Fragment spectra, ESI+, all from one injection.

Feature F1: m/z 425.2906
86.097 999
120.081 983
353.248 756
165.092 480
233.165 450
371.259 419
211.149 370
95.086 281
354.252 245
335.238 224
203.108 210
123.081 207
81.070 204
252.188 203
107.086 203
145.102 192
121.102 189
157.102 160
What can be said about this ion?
Losses from the precursor: 3 H2O to 371.259. Fragments with one fitting formula: 157.102 C12H13+, 145.102 C11H13+, 123.081 C8H11O+, 121.102 C9H13+, 120.081 C8H10N+, 107.086 C8H11+, 95.086 C7H11+, 86.097 C5H12N+, 81.070 C6H9+. Possible markers: 120.081 (phenylalanine immonium), 86.097 (leucine or isoleucine immonium). Elutes at 3.0 min.

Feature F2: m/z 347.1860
331.191 999
147.081 423 = C10H11O+
267.175 374 = C19H23O+
313.180 329
285.186 294 = C19H25O2+
224.092 260
303.196 200 = C19H27O3+
107.086 191 = C8H11+
283.170 172 = C19H23O2+
289.180 148 = C18H25O3+
225.164 139 = C17H21+
165.092 138 = C10H13O2+
301.180 119 = C19H25O3+
95.086 112 = C7H11+
347.186 104 = C20H27O5+ (precursor)
329.175 93 = C20H25O4+
81.070 84 = C6H9+
109.102 83 = C8H13+
What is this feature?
Composition C20H27O5+; not identified further. (p = 0.98). Elutes at 3.0 min.

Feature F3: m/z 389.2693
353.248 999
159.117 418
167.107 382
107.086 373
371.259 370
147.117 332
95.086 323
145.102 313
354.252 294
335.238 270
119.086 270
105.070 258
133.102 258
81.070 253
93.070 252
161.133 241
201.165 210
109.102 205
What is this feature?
Losses from the precursor: H2O to 371.259, 2 H2O to 353.248, 3 H2O to 335.238. Fragments with one fitting formula: 161.133 C12H17+, 159.117 C12H15+, 147.117 C11H15+, 145.102 C11H13+, 133.102 C10H13+, 119.086 C9H11+, 109.102 C8H13+, 107.086 C8H11+, 105.070 C8H9+, 95.086 C7H11+, 93.070 C7H9+, 81.070 C6H9+. Elutes at 3.0 min.

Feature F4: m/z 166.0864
166.087 999 = C9H12NO2+ (precursor)
120.081 957 = C8H10N+ phenylalanine immonium
84.960 849
106.065 269 = C7H8N+
102.971 182
143.997 83
121.085 79
120.981 65
125.987 58
126.023 54
142.968 46
148.076 41 = C9H10NO+
107.073 41
107.086 39 = C8H11+
107.050 36
126.056 36
93.070 30
107.069 30
What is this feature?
Likely Phenylalanine, NC(Cc1ccccc1)C(=O)O (C9H11NO2, [M+H]+). (p = 0.80). Elutes at 2.9 min.
Ranked candidates for C9H11NO2 [M+H]+: Phenylalanine, NC(Cc1ccccc1)C(=O)O: 80%; other: 20%

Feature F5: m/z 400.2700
329.212 999 = C21H29O3+
347.222 658 = C21H31O4+
311.201 543 = C21H27O2+
347.187 389
86.097 371
159.117 365 = C12H15+
400.270 299 = C21H38NO6+ (precursor)
283.170 294 = C19H23O2+
145.102 292 = C11H13+
301.181 292 = C19H25O3+
259.133 287
107.086 274 = C8H11+
81.070 267 = C6H9+
173.133 262 = C13H17+
126.023 260
285.185 259 = C19H25O2+
70.066 258
301.217 244 = C20H29O2+
Which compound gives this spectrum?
Tentative composition C21H38NO6+. (p = 0.89). Elutes at 2.9 min.

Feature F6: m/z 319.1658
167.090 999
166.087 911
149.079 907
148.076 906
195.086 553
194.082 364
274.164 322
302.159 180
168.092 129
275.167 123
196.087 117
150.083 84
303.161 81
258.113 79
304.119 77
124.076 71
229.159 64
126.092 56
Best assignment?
Composition C17H23N2O4+; not identified further. A better scan would help confirm this. Elutes at 2.9 min.

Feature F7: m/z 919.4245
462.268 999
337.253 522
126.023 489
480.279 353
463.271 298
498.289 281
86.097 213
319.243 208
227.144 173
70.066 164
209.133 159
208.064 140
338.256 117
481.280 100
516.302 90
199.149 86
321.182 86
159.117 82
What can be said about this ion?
Fragments with one fitting formula: 159.117 C12H15+, 86.097 C5H12N+, 70.066 C4H8N+. Possible markers: 86.097 (leucine or isoleucine immonium), 70.066 (proline immonium). Elutes at 3.1 min.

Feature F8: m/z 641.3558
321.181 999 = C17H25N2O4+
168.102 814 = C9H14NO2+
303.171 578 = C17H23N2O3+
178.087 489 = C10H12NO2+
150.092 482 = C9H12NO+
275.176 340 = C16H23N2O2+
196.098 287 = C10H14NO3+
108.081 249 = C7H10N+
126.092 237 = C7H12NO+
322.185 195
293.186 145 = C16H25N2O3+
304.174 104
169.106 79
276.179 67
136.076 67 = C8H10NO+
83.086 64 = C6H11+
151.095 46
179.090 45
Annotation?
Tentative composition C34H49N4O8+. Another ion of the same compound would help confirm this. (p = 0.68). Elutes at 3.1 min.

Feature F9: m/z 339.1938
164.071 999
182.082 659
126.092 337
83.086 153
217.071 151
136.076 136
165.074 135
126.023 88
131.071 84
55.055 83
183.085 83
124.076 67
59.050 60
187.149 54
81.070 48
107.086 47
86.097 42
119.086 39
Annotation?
Composition C20H28NaO3+; not identified further. Another ion of the same compound would help confirm this. Much of the strong signal is not assigned to this ion. Elutes at 2.9 min.

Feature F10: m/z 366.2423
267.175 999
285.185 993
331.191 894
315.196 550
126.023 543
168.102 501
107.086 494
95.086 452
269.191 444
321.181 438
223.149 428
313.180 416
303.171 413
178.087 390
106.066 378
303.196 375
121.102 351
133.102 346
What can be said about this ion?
Fragments with one fitting formula: 133.102 C10H13+, 121.102 C9H13+, 107.086 C8H11+, 106.066 C7H8N+, 95.086 C7H11+. Elutes at 3.1 min.

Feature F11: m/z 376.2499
208.134 999 = C12H18NO2+
376.249 838 = C22H34NO4+ (precursor)
330.244 345 = C21H32NO2+
86.097 314 = C5H12N+
249.164 310 = C19H21+
126.023 272
95.086 220 = C7H11+
107.086 207 = C8H11+
359.169 190
93.070 175 = C7H9+
137.097 168 = C9H13O+
81.070 167 = C6H9+
209.138 155
109.102 149 = C8H13+
296.178 144 = C20H24O2+•
295.170 144 = C20H23O2+
135.117 138 = C10H15+
360.222 133
What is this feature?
Likely formula C22H33NO4 ([M+H]+, ion C22H34NO4+). A better scan would help confirm this. (p = 0.79). Elutes at 3.0 min.

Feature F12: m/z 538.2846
148.004 999 = C2H7NNaO3S+
130.051 404 = C5H8NO3+
129.066 403
84.081 390 = C5H10N+
147.077 386
129.103 181
130.087 162 = C6H12NO2+
86.097 135 = C5H12N+
84.045 118 = C4H6NO+
147.113 111
126.022 110 = C2H8NO3S+
137.061 89 = C8H9O2+
337.254 88
95.086 88 = C7H11+
101.071 83
83.061 71
484.250 71
120.081 69 = C8H10N+
Annotation?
[M+Na]+ of C26H45NO7S; probably Taurocholic acid, CC(CCC(=O)NCCS(=O)(=O)O)C1CCC2C3C(O)CC4CC(O)CCC4(C)C3CC(O)C12C or a near isomer. Class: Steroids and steroid derivatives. (p = 0.74). Elutes at 3.2 min.

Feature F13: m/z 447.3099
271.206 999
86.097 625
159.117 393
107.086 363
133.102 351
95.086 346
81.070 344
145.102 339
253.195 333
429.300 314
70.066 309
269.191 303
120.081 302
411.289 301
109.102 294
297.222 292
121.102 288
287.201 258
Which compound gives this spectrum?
Losses from the precursor: H2O to 429.300, 2 H2O to 411.289. Fragments with one fitting formula: 159.117 C12H15+, 145.102 C11H13+, 133.102 C10H13+, 121.102 C9H13+, 120.081 C8H10N+, 109.102 C8H13+, 107.086 C8H11+, 95.086 C7H11+, 86.097 C5H12N+, 81.070 C6H9+, 70.066 C4H8N+. Possible markers: 120.081 (phenylalanine immonium), 86.097 (leucine or isoleucine immonium), 70.066 (proline immonium). Candidate ion formulas, none certain: C21H44N4O4P+ (100% of fragment height). Elutes at 3.1 min.

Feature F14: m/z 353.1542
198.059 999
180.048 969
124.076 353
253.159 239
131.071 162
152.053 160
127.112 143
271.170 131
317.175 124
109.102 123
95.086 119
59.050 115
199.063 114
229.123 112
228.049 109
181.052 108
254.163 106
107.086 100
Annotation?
Fragments with one fitting formula: 131.071 C6H11O3+, 127.112 C8H15O+, 124.076 C7H10NO+, 109.102 C8H13+, 107.086 C8H11+, 95.086 C7H11+, 59.050 C3H7O+. Elutes at 3.1 min.

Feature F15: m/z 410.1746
243.150 999 = C15H19N2O+
285.160 514 = C17H21N2O2+
244.153 173
286.164 99
410.175 99 = C19H28N3O5S+ (precursor)
70.066 39
231.150 39
86.097 32
126.023 30
What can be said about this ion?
Tentative composition C19H28N3O5S+. (p = 0.58). Elutes at 3.0 min.

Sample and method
Species: Mus musculus
MS platform: Q-Exactive
Preparation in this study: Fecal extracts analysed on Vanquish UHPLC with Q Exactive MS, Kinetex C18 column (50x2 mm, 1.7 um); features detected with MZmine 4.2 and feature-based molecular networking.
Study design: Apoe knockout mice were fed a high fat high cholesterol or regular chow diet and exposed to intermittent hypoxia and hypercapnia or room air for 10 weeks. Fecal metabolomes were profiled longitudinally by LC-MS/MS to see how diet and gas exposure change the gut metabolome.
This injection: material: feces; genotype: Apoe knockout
Data set: ApoEKO IHC mousegut
Repository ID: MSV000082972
